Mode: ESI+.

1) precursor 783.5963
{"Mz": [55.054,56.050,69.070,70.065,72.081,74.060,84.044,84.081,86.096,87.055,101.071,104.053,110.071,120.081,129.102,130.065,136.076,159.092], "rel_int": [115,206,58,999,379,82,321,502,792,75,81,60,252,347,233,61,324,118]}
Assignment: Ion formula probably C44H80N4NaO6+. Another ion of the same compound would help confirm this. (p = 0.69). tR 5.1 min.
Peak assignments: 55.054 C4H7+ | 56.050 C3H6N+ | 69.070 C5H9+ | 70.065 C4H8N+ | 72.081 C4H10N+ | 74.060 C3H8NO+ | 84.044 C4H6NO+ | 84.081 C5H10N+ | 86.096 C5H12N+ | 87.055 C3H7N2O+ | 101.071 C4H9N2O+ | 110.071 C5H8N3+ | 130.065 C9H8N+ | 159.092 C10H11N2+

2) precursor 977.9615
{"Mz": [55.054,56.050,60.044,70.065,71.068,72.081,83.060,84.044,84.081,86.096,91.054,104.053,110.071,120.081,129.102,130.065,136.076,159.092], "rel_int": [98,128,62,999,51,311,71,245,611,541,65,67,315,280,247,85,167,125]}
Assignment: Small ions: 159.092 C10H11N2+, 130.065 C9H8N+, 110.071 C5H8N3+, 91.054 C7H7+, 86.096 C5H12N+, 84.081 C5H10N+, 84.044 C4H6NO+, 83.060 C4H7N2+, 72.081 C4H10N+, 70.065 C4H8N+, 60.044 C2H6NO+, 56.050 C3H6N+, 55.054 C4H7+. tR 5.1 min.

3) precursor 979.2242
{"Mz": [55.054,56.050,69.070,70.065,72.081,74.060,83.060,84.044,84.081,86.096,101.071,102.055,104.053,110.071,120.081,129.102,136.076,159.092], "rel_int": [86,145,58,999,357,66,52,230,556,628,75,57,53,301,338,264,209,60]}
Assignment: Small ions: 159.092 C10H11N2+, 110.071 C5H8N3+, 102.055 C4H8NO2+, 101.071 C4H9N2O+, 86.096 C5H12N+, 84.081 C5H10N+, 84.044 C4H6NO+, 83.060 C4H7N2+, 74.060 C3H8NO+, 72.081 C4H10N+, 70.065 C4H8N+, 69.070 C5H9+, 56.050 C3H6N+, 55.054 C4H7+. tR 5.1 min.

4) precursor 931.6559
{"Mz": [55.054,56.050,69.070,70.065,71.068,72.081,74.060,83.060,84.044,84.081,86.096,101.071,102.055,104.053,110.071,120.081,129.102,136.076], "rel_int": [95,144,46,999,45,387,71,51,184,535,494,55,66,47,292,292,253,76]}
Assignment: Small ions: 110.071 C5H8N3+, 102.055 C4H8NO2+, 101.071 C4H9N2O+, 86.096 C5H12N+, 84.081 C5H10N+, 84.044 C4H6NO+, 83.060 C4H7N2+, 74.060 C3H8NO+, 72.081 C4H10N+, 70.065 C4H8N+, 56.050 C3H6N+, 55.054 C4H7+. tR 5.1 min.

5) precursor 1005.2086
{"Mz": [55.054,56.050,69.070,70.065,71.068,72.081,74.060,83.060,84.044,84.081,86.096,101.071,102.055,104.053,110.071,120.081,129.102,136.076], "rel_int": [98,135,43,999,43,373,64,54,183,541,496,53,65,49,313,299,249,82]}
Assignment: Small ions: 110.071 C5H8N3+, 102.055 C4H8NO2+, 101.071 C4H9N2O+, 86.096 C5H12N+, 84.081 C5H10N+, 84.044 C4H6NO+, 83.060 C4H7N2+, 74.060 C3H8NO+, 72.081 C4H10N+, 70.065 C4H8N+, 56.050 C3H6N+, 55.054 C4H7+. tR 5.1 min.

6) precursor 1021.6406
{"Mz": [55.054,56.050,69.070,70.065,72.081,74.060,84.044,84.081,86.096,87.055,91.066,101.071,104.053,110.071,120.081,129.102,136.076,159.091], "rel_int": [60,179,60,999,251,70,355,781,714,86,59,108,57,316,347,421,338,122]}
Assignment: Small ions: 159.091 C10H11N2+, 110.071 C5H8N3+, 101.071 C4H9N2O+, 87.055 C3H7N2O+, 86.096 C5H12N+, 84.081 C5H10N+, 84.044 C4H6NO+, 74.060 C3H8NO+, 72.081 C4H10N+, 70.065 C4H8N+, 69.070 C5H9+, 56.050 C3H6N+, 55.054 C4H7+. tR 5.1 min.

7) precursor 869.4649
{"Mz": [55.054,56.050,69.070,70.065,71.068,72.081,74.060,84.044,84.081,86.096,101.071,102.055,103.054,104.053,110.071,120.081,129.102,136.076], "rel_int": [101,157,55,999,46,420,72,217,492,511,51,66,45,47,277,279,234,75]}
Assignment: Small ions: 110.071 C5H8N3+, 102.055 C4H8NO2+, 101.071 C4H9N2O+, 86.096 C5H12N+, 84.081 C5H10N+, 84.044 C4H6NO+, 74.060 C3H8NO+, 72.081 C4H10N+, 70.065 C4H8N+, 69.070 C5H9+, 56.050 C3H6N+, 55.054 C4H7+. tR 5.1 min.

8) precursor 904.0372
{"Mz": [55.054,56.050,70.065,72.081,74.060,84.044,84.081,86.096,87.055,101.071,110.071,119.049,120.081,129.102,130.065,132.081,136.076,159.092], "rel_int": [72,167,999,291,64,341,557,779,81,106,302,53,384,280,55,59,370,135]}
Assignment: Small ions: 159.092 C10H11N2+, 132.081 C9H10N+, 130.065 C9H8N+, 110.071 C5H8N3+, 101.071 C4H9N2O+, 87.055 C3H7N2O+, 86.096 C5H12N+, 84.081 C5H10N+, 84.044 C4H6NO+, 74.060 C3H8NO+, 72.081 C4H10N+, 70.065 C4H8N+, 56.050 C3H6N+, 55.054 C4H7+. tR 5.1 min.

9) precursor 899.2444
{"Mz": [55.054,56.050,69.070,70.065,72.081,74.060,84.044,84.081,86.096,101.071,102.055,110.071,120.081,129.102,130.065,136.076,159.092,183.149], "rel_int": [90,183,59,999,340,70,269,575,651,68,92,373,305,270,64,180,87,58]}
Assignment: Small ions: 159.092 C10H11N2+, 130.065 C9H8N+, 110.071 C5H8N3+, 102.055 C4H8NO2+, 101.071 C4H9N2O+, 86.096 C5H12N+, 84.081 C5H10N+, 84.044 C4H6NO+, 74.060 C3H8NO+, 72.081 C4H10N+, 70.065 C4H8N+, 69.070 C5H9+, 56.050 C3H6N+, 55.054 C4H7+. tR 5.1 min.

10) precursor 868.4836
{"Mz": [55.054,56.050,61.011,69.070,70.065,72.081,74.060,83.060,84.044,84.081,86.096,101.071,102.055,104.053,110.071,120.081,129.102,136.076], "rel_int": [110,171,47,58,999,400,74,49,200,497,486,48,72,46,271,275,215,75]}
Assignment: Small ions: 110.071 C5H8N3+, 102.055 C4H8NO2+, 86.096 C5H12N+, 84.081 C5H10N+, 84.044 C4H6NO+, 74.060 C3H8NO+, 72.081 C4H10N+, 70.065 C4H8N+, 69.070 C5H9+, 56.050 C3H6N+, 55.054 C4H7+. tR 5.1 min.

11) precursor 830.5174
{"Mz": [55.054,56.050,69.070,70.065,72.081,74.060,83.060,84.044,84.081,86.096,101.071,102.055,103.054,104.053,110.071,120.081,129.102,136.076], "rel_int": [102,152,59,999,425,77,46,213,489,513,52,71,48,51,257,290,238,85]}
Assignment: Small ions: 110.071 C5H8N3+, 102.055 C4H8NO2+, 101.071 C4H9N2O+, 86.096 C5H12N+, 84.081 C5H10N+, 84.044 C4H6NO+, 74.060 C3H8NO+, 72.081 C4H10N+, 70.065 C4H8N+, 69.070 C5H9+, 56.050 C3H6N+, 55.054 C4H7+. tR 5.1 min.

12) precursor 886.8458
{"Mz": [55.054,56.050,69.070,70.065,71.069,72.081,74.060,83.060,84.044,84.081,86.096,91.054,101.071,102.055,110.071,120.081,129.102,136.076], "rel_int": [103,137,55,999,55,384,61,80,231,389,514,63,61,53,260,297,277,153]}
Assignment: Small ions: 110.071 C5H8N3+, 102.055 C4H8NO2+, 101.071 C4H9N2O+, 91.054 C7H7+, 86.096 C5H12N+, 84.081 C5H10N+, 84.044 C4H6NO+, 83.060 C4H7N2+, 74.060 C3H8NO+, 72.081 C4H10N+, 70.065 C4H8N+, 69.070 C5H9+, 56.050 C3H6N+, 55.054 C4H7+. tR 5.1 min.

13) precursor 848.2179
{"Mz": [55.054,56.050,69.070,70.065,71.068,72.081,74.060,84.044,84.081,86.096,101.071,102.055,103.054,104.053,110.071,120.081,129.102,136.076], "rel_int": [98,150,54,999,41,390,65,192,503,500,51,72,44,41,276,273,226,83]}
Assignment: Small ions: 110.071 C5H8N3+, 102.055 C4H8NO2+, 101.071 C4H9N2O+, 86.096 C5H12N+, 84.081 C5H10N+, 84.044 C4H6NO+, 74.060 C3H8NO+, 72.081 C4H10N+, 70.065 C4H8N+, 69.070 C5H9+, 56.050 C3H6N+, 55.054 C4H7+. tR 5.1 min.

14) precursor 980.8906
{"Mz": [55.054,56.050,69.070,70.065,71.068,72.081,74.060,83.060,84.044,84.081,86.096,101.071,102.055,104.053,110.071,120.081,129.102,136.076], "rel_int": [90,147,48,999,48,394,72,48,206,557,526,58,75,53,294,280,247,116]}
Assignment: Small ions: 110.071 C5H8N3+, 102.055 C4H8NO2+, 101.071 C4H9N2O+, 86.096 C5H12N+, 84.081 C5H10N+, 84.044 C4H6NO+, 74.060 C3H8NO+, 72.081 C4H10N+, 70.065 C4H8N+, 56.050 C3H6N+, 55.054 C4H7+. tR 5.1 min.

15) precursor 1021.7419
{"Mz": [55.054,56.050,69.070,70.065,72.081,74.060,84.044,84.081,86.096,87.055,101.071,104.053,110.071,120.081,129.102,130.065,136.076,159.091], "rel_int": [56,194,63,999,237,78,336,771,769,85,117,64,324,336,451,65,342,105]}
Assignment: Small ions: 159.091 C10H11N2+, 130.065 C9H8N+, 110.071 C5H8N3+, 101.071 C4H9N2O+, 87.055 C3H7N2O+, 86.096 C5H12N+, 84.081 C5H10N+, 84.044 C4H6NO+, 74.060 C3H8NO+, 72.081 C4H10N+, 70.065 C4H8N+, 69.070 C5H9+, 56.050 C3H6N+, 55.054 C4H7+. tR 5.1 min.

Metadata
Organism: Mus musculus
Instrument: Q Exactive
Material: liver
Genotype: Baat knockout
Extract: 70% methanol
Study: BAAT knockout mouse metabolome
